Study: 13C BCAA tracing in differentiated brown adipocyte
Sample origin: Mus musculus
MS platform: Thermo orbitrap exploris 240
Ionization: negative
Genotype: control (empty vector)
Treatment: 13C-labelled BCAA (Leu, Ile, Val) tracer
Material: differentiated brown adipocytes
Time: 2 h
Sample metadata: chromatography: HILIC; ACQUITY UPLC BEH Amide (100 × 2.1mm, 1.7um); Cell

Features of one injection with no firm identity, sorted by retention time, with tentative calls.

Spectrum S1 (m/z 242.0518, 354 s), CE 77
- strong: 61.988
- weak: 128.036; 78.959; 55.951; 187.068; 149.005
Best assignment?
Ion formula probably C6H12NO9-. This scan alone may not settle the call. Confidence 0.76.
Peak formulas, by exact mass: 128.036 C5H6NO3-

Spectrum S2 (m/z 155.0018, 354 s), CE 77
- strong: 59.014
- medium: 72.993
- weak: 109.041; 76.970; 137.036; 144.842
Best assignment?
Ion formula probably C3H7O5S-. This scan alone may not settle the call. Confidence 0.70.
Peak formulas, by exact mass: 76.970 CHO2S- (loss of C2H6O3); 72.993 C2HO3- (loss of CH6O2S); 59.014 C2H3O2- (loss of CH4O3S)

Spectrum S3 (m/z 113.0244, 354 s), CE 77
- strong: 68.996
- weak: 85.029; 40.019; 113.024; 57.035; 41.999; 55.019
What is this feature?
C5H5O3-; most likely C5H6O3 as [M-H]-. No structure assigned. Much of the strong signal is not assigned to this ion. The spectrum may be mixed.
